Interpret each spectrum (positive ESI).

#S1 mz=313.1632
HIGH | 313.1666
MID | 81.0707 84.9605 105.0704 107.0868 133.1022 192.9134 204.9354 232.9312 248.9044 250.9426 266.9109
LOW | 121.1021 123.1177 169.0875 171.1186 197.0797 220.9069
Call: By mass alone: 133.1022 C10H13+, 123.1177 C9H15+, 121.1021 C9H13+, 105.0704 C8H9+, 81.0707 C6H9+. No confident formula. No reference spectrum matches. Retention 3.2 min.

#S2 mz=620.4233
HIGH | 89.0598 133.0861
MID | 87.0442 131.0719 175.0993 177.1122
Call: Ion formula probably C28H62NO13+. Retention 3.1 min.
Peaks:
87.0442 C4H7O2+
89.0598 C4H9O2+
133.0861 C6H13O3+
177.1122 C8H17O4+

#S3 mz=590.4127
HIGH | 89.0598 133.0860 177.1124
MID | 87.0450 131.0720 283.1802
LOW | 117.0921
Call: Ion C27H60NO12+, likely [M+NH4]+ of C27H56O12; structure open. Class: Organooxygen compounds. Retention 3.3 min.
Peaks:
87.0450 C4H7O2+
89.0598 C4H9O2+
117.0921 C6H13O2+
133.0860 C6H13O3+
177.1124 C8H17O4+
Ranked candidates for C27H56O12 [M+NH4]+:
0.13 CC(CO)OCC(C)OCC(C)OCC(C)OCC(C)OCCOCCOCCOCCOCCOCCO (in silico)
0.07 CCC(C)COCCOCCOCCOCCOCCOCCOCCOCCOCCOCCOCCO
0.03 CCCCCOCCOCCOCCOCCOCCOCCOCCOCCOCCOCCOCCO
0.77 not listed

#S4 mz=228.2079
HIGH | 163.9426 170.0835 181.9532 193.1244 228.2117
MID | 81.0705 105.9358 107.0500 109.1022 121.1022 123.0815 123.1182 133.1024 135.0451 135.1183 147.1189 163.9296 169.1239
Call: Ion formula probably C12H26N3O+. A better scan would help confirm this. Retention 3.1 min.

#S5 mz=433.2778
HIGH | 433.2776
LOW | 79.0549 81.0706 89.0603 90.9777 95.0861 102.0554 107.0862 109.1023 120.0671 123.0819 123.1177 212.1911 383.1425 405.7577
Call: Composition C20H42NaO8+; not identified further. This ion alone may not settle the call. Retention 3.3 min.

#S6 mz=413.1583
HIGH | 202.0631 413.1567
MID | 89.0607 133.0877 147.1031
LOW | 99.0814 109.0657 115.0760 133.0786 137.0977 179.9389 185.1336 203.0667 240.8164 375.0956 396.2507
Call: Ion formula probably C21H26NaO7+. A better scan would help confirm this. Retention 3.1 min.
Peaks:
89.0607 C4H9O2+
99.0814 C6H11O+
109.0657 C7H9O+
115.0760 C6H11O2+
185.1336 C14H17+
202.0631 C12H10O3+•
413.1567 precursor
Ranked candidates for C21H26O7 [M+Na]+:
0.17 CC=Cc1cc(O)c(OC(C)C(O)c2cc(OC)c(O)c(OC)c2)c(OC)c1
0.83 not listed

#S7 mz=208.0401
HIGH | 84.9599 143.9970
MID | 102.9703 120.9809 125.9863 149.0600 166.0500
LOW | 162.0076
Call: Probably not a sample metabolite as such: calcium adduct ion, CaC7H10N3O2+. Retention 3.1 min.

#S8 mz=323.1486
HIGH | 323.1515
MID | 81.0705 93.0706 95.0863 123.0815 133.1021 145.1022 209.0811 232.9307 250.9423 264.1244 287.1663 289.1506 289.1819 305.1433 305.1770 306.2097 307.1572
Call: By mass alone: 145.1022 C11H13+, 133.1021 C10H13+, 123.0815 C8H11O+, 95.0863 C7H11+, 93.0706 C7H9+, 81.0705 C6H9+. No confident formula. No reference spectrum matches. Retention 3.1 min.

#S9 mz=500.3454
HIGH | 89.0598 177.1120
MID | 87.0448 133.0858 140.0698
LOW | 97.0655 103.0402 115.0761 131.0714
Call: By mass alone: 89.0598 C4H9O2+, 87.0448 C4H7O2+. Tentative formulas, best first: C23H50NO10+ (score 0.17, explains 82%). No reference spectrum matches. Retention 3.2 min.

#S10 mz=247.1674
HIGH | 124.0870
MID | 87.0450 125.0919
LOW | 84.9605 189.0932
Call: Ion formula probably C12H19N6+. A better scan would help confirm this. Retention 3.2 min.
Peaks:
124.0870 C6H10N3+

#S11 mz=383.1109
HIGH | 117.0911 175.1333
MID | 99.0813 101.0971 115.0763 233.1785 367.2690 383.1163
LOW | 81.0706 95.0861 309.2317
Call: Ion C19H20NaO7+, likely [M+Na]+ of C19H20O7; structure open. A better scan would help confirm this. Retention 3.1 min.
Peaks:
81.0706 C6H9+
95.0861 C7H11+
99.0813 C6H11O+
101.0971 C6H13O+
115.0763 C6H11O2+
117.0911 C6H13O2+
Ranked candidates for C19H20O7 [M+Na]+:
0.22 Barbatic acid, COc1cc(C)c(C(=O)Oc2cc(C)c(C(=O)O)c(O)c2C)c(O)c1C
0.78 not listed

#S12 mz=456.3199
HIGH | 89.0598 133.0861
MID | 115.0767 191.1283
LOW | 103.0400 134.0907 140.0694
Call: Ion formula probably C21H46NO9+. Retention 3.2 min.
Peaks:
89.0598 C4H9O2+
103.0400 C4H7O3+
133.0861 C6H13O3+
191.1283 C9H19O4+

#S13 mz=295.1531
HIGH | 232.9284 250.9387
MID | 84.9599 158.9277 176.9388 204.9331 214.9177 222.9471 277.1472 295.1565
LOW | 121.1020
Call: Ion formula probably C14H24NaO5+. A better scan would help confirm this. Some main peaks are unassigned, so the spectrum may be mixed. Retention 3.2 min.

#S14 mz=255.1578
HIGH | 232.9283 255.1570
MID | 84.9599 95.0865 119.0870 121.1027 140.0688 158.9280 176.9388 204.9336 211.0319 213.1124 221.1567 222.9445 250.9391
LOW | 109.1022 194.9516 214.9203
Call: Likely inorganic or metal-containing ion. Retention 3.1 min.

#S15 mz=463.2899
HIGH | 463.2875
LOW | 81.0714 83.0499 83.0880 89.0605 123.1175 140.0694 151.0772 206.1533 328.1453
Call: Composition C21H44NaO9+; not identified further. This ion alone may not settle the call. Retention 3.1 min.

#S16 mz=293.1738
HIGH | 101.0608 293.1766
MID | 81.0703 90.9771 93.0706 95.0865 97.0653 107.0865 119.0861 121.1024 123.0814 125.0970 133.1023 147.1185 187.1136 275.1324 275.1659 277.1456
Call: By mass alone: 133.1023 C10H13+, 125.0970 C8H13O+, 123.0814 C8H11O+, 121.1024 C9H13+, 119.0861 C9H11+, 107.0865 C8H11+, 101.0608 C5H9O2+, 97.0653 C6H9O+, 95.0865 C7H11+, 93.0706 C7H9+, 81.0703 C6H9+. No confident formula. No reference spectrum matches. Retention 3.3 min.

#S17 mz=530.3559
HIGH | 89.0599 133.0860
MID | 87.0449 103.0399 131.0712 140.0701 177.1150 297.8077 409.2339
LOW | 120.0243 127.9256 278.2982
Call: By mass alone: 131.0712 C6H11O3+, 103.0399 C4H7O3+, 89.0599 C4H9O2+, 87.0449 C4H7O2+. Tentative formulas, best first: C24H52NO11+ (score 0.20, explains 81%). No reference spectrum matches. Retention 3.0 min.

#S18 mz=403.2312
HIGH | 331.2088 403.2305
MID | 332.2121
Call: Ion C18H36NaO8+, likely [M+Na]+ of C18H36O8; structure open. Retention 3.3 min.
Peaks:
331.2088 C15H32NaO6+ (C3H4O2 lost)
403.2305 precursor
Ranked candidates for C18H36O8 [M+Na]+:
0.30 CC(O)COC(C)COC(C)COC(C)COC(C)COCCC(=O)O
0.12 CCC(C)COCCOCCOCCOCCOCCOCCC(=O)O
0.03 CC(O)COC(C)COC(C)COC(C)COC(C)COC(C)C(=O)O (in silico)
0.55 not listed

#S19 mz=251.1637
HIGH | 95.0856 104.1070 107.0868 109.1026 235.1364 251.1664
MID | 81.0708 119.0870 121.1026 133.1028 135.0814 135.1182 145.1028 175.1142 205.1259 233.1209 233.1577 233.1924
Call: By mass alone: 135.0814 C9H11O+, 107.0868 C8H11+, 104.1070 C5H14NO+, 95.0856 C7H11+, 81.0708 C6H9+. No confident formula. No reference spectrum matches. Retention 3.1 min.

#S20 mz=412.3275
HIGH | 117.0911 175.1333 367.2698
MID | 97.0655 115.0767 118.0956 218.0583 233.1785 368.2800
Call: Ion formula probably C20H46NO7+. Retention 3.2 min.
Peaks:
97.0655 C6H9O+
117.0911 C6H13O2+
175.1333 C9H19O3+
367.2698 C18H39O7+ (C2H7N lost)
Ranked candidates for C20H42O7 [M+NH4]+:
0.32 CCOCC(C)OCC(C)OCC(C)OCC(C)OCC(C)OCC(C)O
0.15 CCOC(C)COC(C)COC(C)COC(C)COC(C)COC(C)CO
0.53 not listed

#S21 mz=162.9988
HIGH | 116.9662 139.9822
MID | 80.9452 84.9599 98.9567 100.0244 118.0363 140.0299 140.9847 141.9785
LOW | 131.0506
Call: Likely inorganic or metal-containing ion. Retention 3.1 min.

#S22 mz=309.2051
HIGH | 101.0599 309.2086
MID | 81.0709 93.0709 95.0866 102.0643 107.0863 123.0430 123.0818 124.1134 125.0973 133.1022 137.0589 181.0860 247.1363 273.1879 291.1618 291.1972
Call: Ion formula probably C18H29O4+. A better scan would help confirm this. Retention 3.2 min.
Peaks:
81.0709 C6H9+
93.0709 C7H9+
95.0866 C7H11+
101.0599 C5H9O2+
107.0863 C8H11+
123.0430 C7H7O2+
125.0973 C8H13O+
133.1022 C10H13+
137.0589 C8H9O2+
181.0860 C10H13O3+
291.1972 C18H27O3+ (H2O lost)
309.2086 precursor

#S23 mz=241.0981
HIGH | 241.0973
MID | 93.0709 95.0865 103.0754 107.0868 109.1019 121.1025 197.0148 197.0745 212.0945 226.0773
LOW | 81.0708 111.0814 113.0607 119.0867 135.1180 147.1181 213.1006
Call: By mass alone: 147.1181 C11H15+, 135.1180 C10H15+, 119.0867 C9H11+, 113.0607 C6H9O2+, 111.0814 C7H11O+, 109.1019 C8H13+, 95.0865 C7H11+, 93.0709 C7H9+, 81.0708 C6H9+. No confident formula. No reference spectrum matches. Retention 3.2 min.

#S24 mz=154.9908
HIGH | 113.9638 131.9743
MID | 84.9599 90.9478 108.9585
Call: Likely inorganic or metal-containing ion. Retention 3.1 min.

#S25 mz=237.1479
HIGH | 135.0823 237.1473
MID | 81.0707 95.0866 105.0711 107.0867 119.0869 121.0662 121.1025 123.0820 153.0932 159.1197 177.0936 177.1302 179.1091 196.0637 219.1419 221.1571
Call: Composition C14H21O3+; not identified further. A better scan would help confirm this. Retention 3.2 min.

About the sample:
Source: Zea mays with Bacillus subtilis
MS platform: Q-Exactive
Preparation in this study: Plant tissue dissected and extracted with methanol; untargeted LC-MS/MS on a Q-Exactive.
Material: corn plant tissue
Extract: methanol
Treatment: Bacillus subtilis inoculation
Data set: Corn-Bacillus Interaction V
MassIVE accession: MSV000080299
